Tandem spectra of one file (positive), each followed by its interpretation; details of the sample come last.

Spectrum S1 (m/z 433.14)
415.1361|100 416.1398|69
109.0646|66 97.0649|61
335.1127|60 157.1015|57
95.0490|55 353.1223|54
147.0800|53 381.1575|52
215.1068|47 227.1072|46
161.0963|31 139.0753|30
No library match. No formula scored well. Small ions: 157.1015 C12H13+. RT 4.1 min.

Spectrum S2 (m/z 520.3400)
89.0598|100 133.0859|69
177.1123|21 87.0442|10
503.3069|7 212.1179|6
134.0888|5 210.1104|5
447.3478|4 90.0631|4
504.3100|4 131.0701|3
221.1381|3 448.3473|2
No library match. No formula scored well. Small ions: 89.0598 C4H9O2+, 87.0442 C4H7O2+. Commonly read as 89.0598 (polyethylene glycol unit), though other structures fit. RT 4.1 min.

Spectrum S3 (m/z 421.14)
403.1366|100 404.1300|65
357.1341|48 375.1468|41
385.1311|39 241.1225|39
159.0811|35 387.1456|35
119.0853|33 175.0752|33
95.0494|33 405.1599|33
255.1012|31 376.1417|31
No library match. No formula scored well. Small ions: 119.0853 C9H11+. RT 4.2 min.

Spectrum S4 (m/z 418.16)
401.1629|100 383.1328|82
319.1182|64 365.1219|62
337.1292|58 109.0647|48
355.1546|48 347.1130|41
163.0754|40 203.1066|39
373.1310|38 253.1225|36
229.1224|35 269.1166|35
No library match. No formula scored well. RT 4.3 min.

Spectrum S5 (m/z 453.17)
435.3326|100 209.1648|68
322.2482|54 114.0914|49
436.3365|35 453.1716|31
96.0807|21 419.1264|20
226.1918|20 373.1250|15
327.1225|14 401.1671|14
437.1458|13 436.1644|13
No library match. No formula scored well. Small ions: 96.0807 C6H10N+. RT 4.4 min.

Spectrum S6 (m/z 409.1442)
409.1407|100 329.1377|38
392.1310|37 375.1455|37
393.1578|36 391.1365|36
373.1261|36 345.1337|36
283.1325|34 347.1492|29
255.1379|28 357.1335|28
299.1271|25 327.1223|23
Likely metal adduct ion. RT 4.5 min.

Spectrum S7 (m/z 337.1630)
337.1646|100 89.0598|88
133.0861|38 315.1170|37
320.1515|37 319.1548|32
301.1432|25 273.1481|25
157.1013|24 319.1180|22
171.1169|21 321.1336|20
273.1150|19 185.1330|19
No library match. No formula scored well. Small ions: 171.1169 C13H15+, 157.1013 C12H13+, 89.0598 C4H9O2+. Commonly read as 89.0598 (polyethylene glycol unit), though other structures fit. RT 4.7 min.

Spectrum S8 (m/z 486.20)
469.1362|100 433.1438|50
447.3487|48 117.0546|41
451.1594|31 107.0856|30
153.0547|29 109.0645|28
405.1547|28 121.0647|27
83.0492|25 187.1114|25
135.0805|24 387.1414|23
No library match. No formula scored well. Small ions: 117.0546 C5H9O3+, 107.0856 C8H11+. RT 4.8 min.

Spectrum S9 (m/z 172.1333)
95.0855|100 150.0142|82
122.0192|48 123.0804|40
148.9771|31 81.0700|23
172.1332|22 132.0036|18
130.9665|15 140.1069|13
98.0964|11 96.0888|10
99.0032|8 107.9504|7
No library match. No formula scored well. Small ions: 98.0964 C6H12N+, 95.0855 C7H11+, 81.0700 C6H9+. RT 4.8 min.

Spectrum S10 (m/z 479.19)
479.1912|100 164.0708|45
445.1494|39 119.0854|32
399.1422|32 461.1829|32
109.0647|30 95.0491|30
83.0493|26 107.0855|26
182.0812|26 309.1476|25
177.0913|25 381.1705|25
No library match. No formula scored well. Small ions: 119.0854 C9H11+, 107.0855 C8H11+. RT 5.0 min.

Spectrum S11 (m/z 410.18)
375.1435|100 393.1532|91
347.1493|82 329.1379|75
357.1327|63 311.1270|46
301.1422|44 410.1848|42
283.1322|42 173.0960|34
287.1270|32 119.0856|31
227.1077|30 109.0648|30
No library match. No formula scored well. Small ions: 119.0856 C9H11+. RT 5.1 min.

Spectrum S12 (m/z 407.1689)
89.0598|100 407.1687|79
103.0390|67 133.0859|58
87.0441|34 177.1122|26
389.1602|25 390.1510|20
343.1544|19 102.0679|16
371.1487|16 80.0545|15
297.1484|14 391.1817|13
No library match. No formula scored well. Small ions: 103.0390 C4H7O3+, 89.0598 C4H9O2+, 87.0441 C4H7O2+. Commonly read as 89.0598 (polyethylene glycol unit), though other structures fit. RT 5.2 min.

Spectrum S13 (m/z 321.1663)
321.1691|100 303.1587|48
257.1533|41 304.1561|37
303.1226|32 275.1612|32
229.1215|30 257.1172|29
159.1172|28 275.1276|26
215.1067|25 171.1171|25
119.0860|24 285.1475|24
Reads as calcium adduct ion (CaC13H31NO3S+). RT 5.2 min.

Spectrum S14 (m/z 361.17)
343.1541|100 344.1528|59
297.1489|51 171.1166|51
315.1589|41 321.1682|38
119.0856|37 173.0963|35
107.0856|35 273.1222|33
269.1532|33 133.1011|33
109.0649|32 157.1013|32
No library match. No formula scored well. Small ions: 171.1166 C13H15+, 157.1013 C12H13+, 133.1011 C10H13+, 119.0856 C9H11+, 107.0856 C8H11+. RT 5.3 min.

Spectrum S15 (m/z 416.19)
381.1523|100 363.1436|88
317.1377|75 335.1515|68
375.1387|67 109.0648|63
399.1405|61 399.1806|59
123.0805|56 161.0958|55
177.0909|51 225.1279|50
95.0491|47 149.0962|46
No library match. No formula scored well. RT 5.4 min.

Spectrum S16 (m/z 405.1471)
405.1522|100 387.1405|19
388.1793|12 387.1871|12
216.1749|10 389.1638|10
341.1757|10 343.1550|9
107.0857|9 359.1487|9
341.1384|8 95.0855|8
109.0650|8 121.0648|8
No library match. No formula scored well. Small ions: 107.0857 C8H11+, 95.0855 C7H11+. RT 5.4 min.

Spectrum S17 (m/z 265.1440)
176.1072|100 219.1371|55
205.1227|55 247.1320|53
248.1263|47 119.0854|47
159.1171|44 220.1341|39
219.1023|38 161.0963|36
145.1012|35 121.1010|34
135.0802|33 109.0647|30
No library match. No formula scored well. Small ions: 159.1171 C12H15+, 145.1012 C11H13+, 121.1010 C9H13+, 119.0854 C9H11+. RT 5.4 min.

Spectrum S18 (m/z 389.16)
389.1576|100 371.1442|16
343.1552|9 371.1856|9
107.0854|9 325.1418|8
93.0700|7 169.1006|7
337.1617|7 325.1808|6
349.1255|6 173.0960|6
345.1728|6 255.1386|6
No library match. No formula scored well. Small ions: 107.0854 C8H11+, 93.0700 C7H9+. RT 5.5 min.

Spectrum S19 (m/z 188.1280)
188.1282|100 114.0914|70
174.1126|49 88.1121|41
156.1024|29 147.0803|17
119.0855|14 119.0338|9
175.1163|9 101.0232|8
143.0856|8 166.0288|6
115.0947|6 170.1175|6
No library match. No formula scored well. Small ions: 101.0232 C4H5O3+, 88.1121 C5H14N+. RT 5.5 min.

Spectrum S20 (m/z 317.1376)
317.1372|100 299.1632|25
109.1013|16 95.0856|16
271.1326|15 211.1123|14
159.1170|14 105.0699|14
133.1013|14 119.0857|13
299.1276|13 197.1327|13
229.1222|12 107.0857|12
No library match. No formula scored well. Small ions: 159.1170 C12H15+, 133.1013 C10H13+, 119.0857 C9H11+, 109.1013 C8H13+, 107.0857 C8H11+, 105.0699 C8H9+, 95.0856 C7H11+. RT 5.6 min.

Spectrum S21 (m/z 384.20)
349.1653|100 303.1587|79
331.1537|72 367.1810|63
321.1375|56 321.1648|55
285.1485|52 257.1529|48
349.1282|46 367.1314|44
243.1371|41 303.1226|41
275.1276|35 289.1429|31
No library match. No formula scored well. RT 5.7 min.

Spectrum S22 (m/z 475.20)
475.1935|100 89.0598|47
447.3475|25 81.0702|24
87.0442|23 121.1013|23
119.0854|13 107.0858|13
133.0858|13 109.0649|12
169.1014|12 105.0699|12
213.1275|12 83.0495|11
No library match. No formula scored well. Small ions: 169.1014 C13H13+, 121.1013 C9H13+, 119.0854 C9H11+, 107.0858 C8H11+, 105.0699 C8H9+, 89.0598 C4H9O2+, 87.0442 C4H7O2+, 81.0702 C6H9+. Commonly read as 89.0598 (polyethylene glycol unit), though other structures fit. RT 5.8 min.

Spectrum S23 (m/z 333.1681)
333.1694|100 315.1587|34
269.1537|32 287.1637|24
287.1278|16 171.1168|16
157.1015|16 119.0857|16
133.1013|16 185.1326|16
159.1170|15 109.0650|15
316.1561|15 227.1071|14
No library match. No formula scored well. Small ions: 171.1168 C13H15+, 159.1170 C12H15+, 157.1015 C12H13+, 133.1013 C10H13+, 119.0857 C9H11+. RT 5.8 min.

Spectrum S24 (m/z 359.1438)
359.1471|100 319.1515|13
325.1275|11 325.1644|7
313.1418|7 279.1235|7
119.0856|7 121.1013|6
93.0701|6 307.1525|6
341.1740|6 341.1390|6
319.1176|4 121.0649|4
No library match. No formula scored well. Small ions: 121.1013 C9H13+, 119.0856 C9H11+, 93.0701 C7H9+. RT 5.9 min.

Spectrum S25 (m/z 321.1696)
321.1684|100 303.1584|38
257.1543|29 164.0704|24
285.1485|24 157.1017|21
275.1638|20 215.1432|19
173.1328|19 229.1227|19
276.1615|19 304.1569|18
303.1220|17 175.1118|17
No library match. No formula scored well. Small ions: 173.1328 C13H17+, 157.1017 C12H13+. RT 5.9 min.

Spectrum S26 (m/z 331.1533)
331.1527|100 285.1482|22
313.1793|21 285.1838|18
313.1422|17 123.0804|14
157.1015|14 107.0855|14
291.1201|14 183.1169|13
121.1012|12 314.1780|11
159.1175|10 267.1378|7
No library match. No formula scored well. Small ions: 159.1175 C12H15+, 157.1015 C12H13+, 121.1012 C9H13+, 107.0855 C8H11+. RT 5.9 min.

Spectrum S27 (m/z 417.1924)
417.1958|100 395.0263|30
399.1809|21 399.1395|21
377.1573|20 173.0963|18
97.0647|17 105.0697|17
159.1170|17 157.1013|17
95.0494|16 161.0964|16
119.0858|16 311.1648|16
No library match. No formula scored well. Small ions: 159.1170 C12H15+, 157.1013 C12H13+, 119.0858 C9H11+, 105.0697 C8H9+. RT 6.0 min.

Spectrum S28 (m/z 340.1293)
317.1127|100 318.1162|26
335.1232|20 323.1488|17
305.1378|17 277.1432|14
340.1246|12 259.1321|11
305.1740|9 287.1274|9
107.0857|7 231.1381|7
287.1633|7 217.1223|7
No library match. No formula scored well. Small ions: 107.0857 C8H11+. RT 6.0 min.

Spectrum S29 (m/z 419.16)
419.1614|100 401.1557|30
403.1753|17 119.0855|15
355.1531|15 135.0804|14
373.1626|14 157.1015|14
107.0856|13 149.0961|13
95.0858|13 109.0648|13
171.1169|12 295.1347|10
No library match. No formula scored well. Small ions: 171.1169 C13H15+, 157.1015 C12H13+, 119.0855 C9H11+, 107.0856 C8H11+, 95.0858 C7H11+. RT 6.2 min.

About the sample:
Source given for the study: environmental samples
Instrument: Q Exactive
Preparation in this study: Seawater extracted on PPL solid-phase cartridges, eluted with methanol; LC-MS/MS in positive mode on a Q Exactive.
Material: seawater dissolved organic matter
Method: positive mode
Extract: PPL solid-phase extraction
Data set: Marine DOM Hawaii K-Bay Survey
Keywords: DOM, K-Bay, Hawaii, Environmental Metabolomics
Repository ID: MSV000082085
